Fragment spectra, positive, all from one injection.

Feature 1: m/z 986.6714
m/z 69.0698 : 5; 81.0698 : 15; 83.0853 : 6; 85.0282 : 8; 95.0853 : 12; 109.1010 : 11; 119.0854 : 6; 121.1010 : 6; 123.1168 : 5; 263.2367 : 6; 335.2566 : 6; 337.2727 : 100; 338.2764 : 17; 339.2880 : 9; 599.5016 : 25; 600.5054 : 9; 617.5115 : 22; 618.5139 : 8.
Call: By mass alone: 123.1168 C9H15+, 121.1010 C9H13+, 119.0854 C9H11+, 109.1010 C8H13+, 95.0853 C7H11+, 85.0282 C4H5O2+, 83.0853 C6H11+, 81.0698 C6H9+, 69.0698 C5H9+. No confident formula. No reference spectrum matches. RT = 9.7 min

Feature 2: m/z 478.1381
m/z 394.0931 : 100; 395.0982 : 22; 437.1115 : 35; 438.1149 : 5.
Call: No confident formula. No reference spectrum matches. RT = 7.5 min

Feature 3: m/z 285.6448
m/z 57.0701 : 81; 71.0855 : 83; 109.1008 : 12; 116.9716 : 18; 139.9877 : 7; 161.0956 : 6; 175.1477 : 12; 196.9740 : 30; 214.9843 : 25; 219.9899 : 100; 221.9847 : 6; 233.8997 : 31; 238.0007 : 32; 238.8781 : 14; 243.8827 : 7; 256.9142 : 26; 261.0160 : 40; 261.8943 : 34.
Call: By mass alone: 71.0855 C5H11+, 57.0701 C4H9+. No confident formula. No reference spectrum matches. RT = 9.3 min

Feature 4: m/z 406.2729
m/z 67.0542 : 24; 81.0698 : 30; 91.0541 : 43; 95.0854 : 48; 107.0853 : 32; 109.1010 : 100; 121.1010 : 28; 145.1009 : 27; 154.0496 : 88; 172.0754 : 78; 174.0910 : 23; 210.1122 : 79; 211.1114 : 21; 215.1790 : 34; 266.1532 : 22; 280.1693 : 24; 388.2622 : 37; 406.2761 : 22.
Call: Precursor loses H2O to 388.2622. By mass alone: 154.0496 C7H8NO3+, 145.1009 C11H13+, 121.1010 C9H13+, 109.1010 C8H13+, 107.0853 C8H11+, 95.0854 C7H11+, 91.0541 C7H7+, 81.0698 C6H9+, 67.0542 C5H7+. Commonly read as 91.0541 (benzyl or tropylium), though other structures fit. Formula candidates: C19H40N3O4S+ (score 0.11, explains 100%). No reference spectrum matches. RT = 7.4 min

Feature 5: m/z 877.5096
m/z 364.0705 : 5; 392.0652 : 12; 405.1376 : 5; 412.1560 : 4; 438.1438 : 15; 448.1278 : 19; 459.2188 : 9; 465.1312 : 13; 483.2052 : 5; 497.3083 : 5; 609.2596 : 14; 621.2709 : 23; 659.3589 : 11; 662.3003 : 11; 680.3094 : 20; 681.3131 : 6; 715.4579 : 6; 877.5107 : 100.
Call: Precursor loses C6H10O5 to 715.4579. No confident formula. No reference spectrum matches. RT = 7.8 min

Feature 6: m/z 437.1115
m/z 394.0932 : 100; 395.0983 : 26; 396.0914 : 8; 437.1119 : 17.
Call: C23H23ClNaO5+; most likely C23H23ClO5 as [M+Na]+. No structure assigned. Another ion of the same compound would help confirm this. (p = 0.81). RT = 7.5 min.
Annotated peaks: 437.1119 C23H23ClNaO5+ precursor | 394.0932 C21H20ClNaO4+•

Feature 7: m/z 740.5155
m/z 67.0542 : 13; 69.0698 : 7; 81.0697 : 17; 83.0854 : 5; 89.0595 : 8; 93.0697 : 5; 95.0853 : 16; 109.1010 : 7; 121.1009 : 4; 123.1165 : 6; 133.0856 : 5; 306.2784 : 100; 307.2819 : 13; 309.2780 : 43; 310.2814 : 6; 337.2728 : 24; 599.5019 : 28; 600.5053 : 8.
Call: Best ion formula, uncertain: C39H76NNaO8P+. Another ion of the same compound would help confirm this. (p = 0.58). RT = 8.5 min.
Annotated peaks: 337.2728 C21H37O3+ | 309.2780 C20H37O2+ | 306.2784 C20H36NO+ | 123.1165 C9H15+ | 109.1010 C8H13+ | 95.0853 C7H11+ | 93.0697 C7H9+ | 83.0854 C6H11+ | 81.0697 C6H9+ | 69.0698 C5H9+ | 67.0542 C5H7+

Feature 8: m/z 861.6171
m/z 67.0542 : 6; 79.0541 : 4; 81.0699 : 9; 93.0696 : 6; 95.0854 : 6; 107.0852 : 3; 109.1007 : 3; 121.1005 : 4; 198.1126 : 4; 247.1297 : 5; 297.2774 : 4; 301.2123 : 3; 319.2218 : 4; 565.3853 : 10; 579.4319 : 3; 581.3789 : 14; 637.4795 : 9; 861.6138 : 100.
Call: By mass alone: 121.1005 C9H13+, 109.1007 C8H13+, 107.0852 C8H11+, 95.0854 C7H11+, 93.0696 C7H9+, 81.0699 C6H9+, 79.0541 C6H7+, 67.0542 C5H7+. No confident formula. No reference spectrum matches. RT = 10.8 min

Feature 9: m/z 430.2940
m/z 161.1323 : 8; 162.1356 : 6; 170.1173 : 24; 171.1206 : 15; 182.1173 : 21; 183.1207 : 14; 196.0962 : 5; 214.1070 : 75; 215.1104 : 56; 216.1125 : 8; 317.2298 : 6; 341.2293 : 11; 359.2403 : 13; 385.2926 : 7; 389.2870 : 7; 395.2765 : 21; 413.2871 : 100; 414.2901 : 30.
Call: Best ion formula, uncertain: C26H40NO4+. Some main peaks are unassigned, so the spectrum may be mixed. RT = 9.9 min

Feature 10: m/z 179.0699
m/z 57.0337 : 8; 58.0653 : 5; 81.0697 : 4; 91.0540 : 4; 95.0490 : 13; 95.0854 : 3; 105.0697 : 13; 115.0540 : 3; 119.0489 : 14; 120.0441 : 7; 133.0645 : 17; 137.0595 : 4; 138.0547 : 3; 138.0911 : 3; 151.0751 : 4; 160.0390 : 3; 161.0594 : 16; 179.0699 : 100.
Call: C10H11O3+; most likely C10H10O3 as [M+H]+. No structure assigned. (p = 0.86). RT = 7.6 min.
Annotated peaks: 179.0699 C10H11O3+ precursor | 161.0594 C10H9O2+ | 151.0751 C9H11O2+ | 137.0595 C8H9O2+ | 133.0645 C9H9O+ | 119.0489 C8H7O+ | 115.0540 C9H7+ | 105.0697 C8H9+ | 95.0854 C7H11+ | 95.0490 C6H7O+ | 91.0540 C7H7+ | 81.0697 C6H9+ | 57.0337 C3H5O+

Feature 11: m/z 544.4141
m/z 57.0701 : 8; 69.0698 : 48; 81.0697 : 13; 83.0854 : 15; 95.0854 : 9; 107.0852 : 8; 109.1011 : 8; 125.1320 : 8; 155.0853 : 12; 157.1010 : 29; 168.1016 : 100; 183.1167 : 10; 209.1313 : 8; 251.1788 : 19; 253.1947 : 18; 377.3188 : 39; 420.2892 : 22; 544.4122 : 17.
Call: Formula candidates: C37H54NO2+ (score 0.87, explains 96%). If C37H54NO2+: assigned ions: 420.2892 C28H38NO2+, 377.3188 C28H41+, 253.1947 C19H25+, 251.1788 C19H23+, 209.1313 C16H17+, 183.1167 C14H15+, 168.1016 C9H14NO2+, 157.1010 C12H13+, 155.0853 C12H11+, 125.1320 C9H17+, 109.1011 C8H13+, 107.0852 C8H11+, 95.0854 C7H11+, 83.0854 C6H11+, 81.0697 C6H9+, 69.0698 C5H9+, 57.0701 C4H9+. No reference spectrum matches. RT = 10.3 min

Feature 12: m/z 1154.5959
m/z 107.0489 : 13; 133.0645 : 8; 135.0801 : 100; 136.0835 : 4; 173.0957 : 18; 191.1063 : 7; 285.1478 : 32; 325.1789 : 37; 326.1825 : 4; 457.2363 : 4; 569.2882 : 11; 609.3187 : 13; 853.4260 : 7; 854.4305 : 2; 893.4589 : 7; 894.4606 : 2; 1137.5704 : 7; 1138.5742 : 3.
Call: Best ion formula, uncertain: C72H84NO12+. Another ion of the same compound would help confirm this. (p = 0.75). RT = 8.7 min.
Annotated peaks: 1137.5704 C72H81O12+ | 893.4589 C57H65O9+ | 325.1789 C21H25O3+ | 285.1478 C18H21O3+ | 191.1063 C12H15O2+ | 173.0957 C12H13O+ | 135.0801 C9H11O+ | 133.0645 C9H9O+ | 107.0489 C7H7O+

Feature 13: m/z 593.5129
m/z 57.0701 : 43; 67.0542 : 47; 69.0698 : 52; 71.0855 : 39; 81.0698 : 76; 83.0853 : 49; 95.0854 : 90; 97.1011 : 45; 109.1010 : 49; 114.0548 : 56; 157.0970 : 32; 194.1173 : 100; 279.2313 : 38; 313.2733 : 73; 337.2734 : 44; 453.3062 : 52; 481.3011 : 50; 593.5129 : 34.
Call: By mass alone: 157.0970 C7H13N2O2+, 114.0548 C5H8NO2+, 109.1010 C8H13+, 97.1011 C7H13+, 95.0854 C7H11+, 83.0853 C6H11+, 81.0698 C6H9+, 71.0855 C5H11+, 69.0698 C5H9+, 67.0542 C5H7+, 57.0701 C4H9+. No confident formula. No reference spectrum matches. RT = 10.1 min

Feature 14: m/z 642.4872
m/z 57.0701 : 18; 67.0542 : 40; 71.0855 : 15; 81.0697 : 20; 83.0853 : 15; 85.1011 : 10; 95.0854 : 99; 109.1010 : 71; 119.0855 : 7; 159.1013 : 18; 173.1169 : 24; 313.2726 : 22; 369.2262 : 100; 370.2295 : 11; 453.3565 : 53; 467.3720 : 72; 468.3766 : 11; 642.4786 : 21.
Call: By mass alone: 173.1169 C9H17O3+, 159.1013 C8H15O3+, 119.0855 C9H11+, 109.1010 C8H13+, 95.0854 C7H11+, 85.1011 C6H13+, 83.0853 C6H11+, 81.0697 C6H9+, 71.0855 C5H11+, 67.0542 C5H7+, 57.0701 C4H9+. No confident formula. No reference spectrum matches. RT = 9.7 min

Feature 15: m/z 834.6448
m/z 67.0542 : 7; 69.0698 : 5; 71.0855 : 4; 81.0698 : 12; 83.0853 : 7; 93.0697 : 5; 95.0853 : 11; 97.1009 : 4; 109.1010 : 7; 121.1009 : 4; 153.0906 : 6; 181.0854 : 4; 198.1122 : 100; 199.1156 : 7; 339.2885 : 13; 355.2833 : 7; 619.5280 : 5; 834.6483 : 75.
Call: By mass alone: 109.1010 C8H13+, 95.0853 C7H11+, 83.0853 C6H11+, 81.0698 C6H9+, 69.0698 C5H9+, 67.0542 C5H7+. No confident formula. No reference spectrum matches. RT = 10.6 min

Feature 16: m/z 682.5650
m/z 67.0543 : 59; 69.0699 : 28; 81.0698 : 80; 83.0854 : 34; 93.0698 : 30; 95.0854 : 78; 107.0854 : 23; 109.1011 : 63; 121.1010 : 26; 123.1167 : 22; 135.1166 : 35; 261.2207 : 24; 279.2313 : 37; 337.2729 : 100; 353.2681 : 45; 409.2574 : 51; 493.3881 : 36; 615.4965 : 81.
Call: By mass alone: 135.1166 C10H15+, 123.1167 C9H15+, 121.1010 C9H13+, 109.1011 C8H13+, 107.0854 C8H11+, 95.0854 C7H11+, 93.0698 C7H9+, 83.0854 C6H11+, 81.0698 C6H9+, 69.0699 C5H9+, 67.0543 C5H7+. No confident formula. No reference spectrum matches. RT = 10.0 min

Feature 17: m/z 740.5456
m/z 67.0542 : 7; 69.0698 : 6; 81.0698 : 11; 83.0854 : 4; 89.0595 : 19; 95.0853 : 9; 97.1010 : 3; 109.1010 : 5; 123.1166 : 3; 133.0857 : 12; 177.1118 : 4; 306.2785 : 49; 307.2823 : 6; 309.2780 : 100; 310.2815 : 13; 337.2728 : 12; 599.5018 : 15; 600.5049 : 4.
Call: By mass alone: 133.0857 C6H13O3+, 95.0853 C7H11+, 89.0595 C4H9O2+, 81.0698 C6H9+, 69.0698 C5H9+, 67.0542 C5H7+. Commonly read as 89.0595 (polyethylene glycol unit), though other structures fit. No confident formula. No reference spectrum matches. RT = 8.4 min

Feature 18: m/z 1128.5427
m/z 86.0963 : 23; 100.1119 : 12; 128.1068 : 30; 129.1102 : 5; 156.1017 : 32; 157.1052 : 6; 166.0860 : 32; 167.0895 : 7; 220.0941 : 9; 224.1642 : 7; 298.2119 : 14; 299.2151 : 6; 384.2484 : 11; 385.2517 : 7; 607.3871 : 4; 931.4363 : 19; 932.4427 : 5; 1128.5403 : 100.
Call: By mass alone: 156.1017 C8H14NO2+, 128.1068 C7H14NO+, 100.1119 C6H14N+, 86.0963 C5H12N+. Commonly read as 86.0963 (leucine or isoleucine immonium), though other structures fit. No confident formula. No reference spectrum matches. RT = 7.8 min

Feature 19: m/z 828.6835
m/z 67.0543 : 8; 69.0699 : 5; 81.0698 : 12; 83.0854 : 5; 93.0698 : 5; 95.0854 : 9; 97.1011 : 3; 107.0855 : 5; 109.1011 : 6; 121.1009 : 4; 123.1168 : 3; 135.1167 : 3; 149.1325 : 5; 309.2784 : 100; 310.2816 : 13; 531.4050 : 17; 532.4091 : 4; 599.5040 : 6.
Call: By mass alone: 109.1011 C8H13+, 95.0854 C7H11+, 83.0854 C6H11+, 81.0698 C6H9+, 69.0699 C5H9+, 67.0543 C5H7+. No confident formula. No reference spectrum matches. RT = 10.7 min

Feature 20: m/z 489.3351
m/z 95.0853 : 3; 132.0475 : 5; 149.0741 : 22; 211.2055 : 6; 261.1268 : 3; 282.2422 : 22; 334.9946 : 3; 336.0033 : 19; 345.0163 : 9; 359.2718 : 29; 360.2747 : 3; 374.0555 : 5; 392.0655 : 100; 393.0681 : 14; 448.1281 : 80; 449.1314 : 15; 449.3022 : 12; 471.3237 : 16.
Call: C25H49N2O5S+; most likely C25H48N2O5S as [M+H]+. No structure assigned. Some main peaks are unassigned, so the spectrum may be mixed. RT = 7.4 min

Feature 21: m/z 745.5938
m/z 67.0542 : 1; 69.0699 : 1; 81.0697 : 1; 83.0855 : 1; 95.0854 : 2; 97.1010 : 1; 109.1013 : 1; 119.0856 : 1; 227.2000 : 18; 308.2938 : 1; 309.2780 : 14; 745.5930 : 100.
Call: By mass alone: 95.0854 C7H11+. Formula candidates: C44H82NaO7+ (score 0.31, explains 94%); C41H81N2O9+ (score 0.27, explains 100%); C46H81O7+ (score 0.15, explains 94%). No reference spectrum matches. RT = 11.0 min

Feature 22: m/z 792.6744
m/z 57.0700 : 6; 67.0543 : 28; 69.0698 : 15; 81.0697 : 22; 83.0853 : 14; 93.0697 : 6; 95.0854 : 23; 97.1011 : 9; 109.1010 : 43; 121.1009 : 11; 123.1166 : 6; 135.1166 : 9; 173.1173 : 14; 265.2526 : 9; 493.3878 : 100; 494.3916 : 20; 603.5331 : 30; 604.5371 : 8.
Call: By mass alone: 173.1173 C9H17O3+, 135.1166 C10H15+, 123.1166 C9H15+, 121.1009 C9H13+, 109.1010 C8H13+, 97.1011 C7H13+, 95.0854 C7H11+, 93.0697 C7H9+, 83.0853 C6H11+, 81.0697 C6H9+, 69.0698 C5H9+, 67.0543 C5H7+, 57.0700 C4H9+. No confident formula. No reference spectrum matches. RT = 10.5 min

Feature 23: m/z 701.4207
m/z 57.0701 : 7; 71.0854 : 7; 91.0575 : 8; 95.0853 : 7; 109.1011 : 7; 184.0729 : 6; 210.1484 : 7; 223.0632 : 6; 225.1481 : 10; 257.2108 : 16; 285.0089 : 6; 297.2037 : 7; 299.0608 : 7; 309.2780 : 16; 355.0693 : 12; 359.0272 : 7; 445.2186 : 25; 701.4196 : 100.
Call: By mass alone: 109.1011 C8H13+, 95.0853 C7H11+, 71.0854 C5H11+, 57.0701 C4H9+. No confident formula. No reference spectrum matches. RT = 9.6 min

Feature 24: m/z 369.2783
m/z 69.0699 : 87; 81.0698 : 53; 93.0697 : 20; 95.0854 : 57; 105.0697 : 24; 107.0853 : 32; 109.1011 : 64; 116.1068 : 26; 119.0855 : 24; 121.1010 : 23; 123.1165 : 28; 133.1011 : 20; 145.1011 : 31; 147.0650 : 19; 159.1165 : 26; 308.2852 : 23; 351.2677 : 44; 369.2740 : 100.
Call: Precursor loses H2O to 351.2677. By mass alone: 159.1165 C12H15+, 147.0650 C6H11O4+, 145.1011 C11H13+, 133.1011 C10H13+, 123.1165 C9H15+, 121.1010 C9H13+, 119.0855 C9H11+, 116.1068 C6H14NO+, 109.1011 C8H13+, 107.0853 C8H11+, 105.0697 C8H9+, 95.0854 C7H11+, 93.0697 C7H9+, 81.0698 C6H9+, 69.0699 C5H9+. No confident formula. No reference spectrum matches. RT = 7.9 min

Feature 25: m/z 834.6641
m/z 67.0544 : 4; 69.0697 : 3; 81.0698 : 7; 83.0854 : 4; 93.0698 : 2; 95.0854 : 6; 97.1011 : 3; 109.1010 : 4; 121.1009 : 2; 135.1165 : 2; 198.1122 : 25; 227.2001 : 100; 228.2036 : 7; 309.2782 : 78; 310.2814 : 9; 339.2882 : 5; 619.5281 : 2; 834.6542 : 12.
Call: By mass alone: 95.0854 C7H11+, 81.0698 C6H9+. No confident formula. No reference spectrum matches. RT = 10.9 min

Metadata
Organism or sample type: Alternaria
Instrument: Q Exactive
Extract: ethyl acetate
Material: fungal culture extract
Time: 3 weeks
Method: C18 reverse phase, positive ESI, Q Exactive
Study: Chemical and Genetic Fungal Diversity
Keywords: LCMS, ALTERNARIA
MassIVE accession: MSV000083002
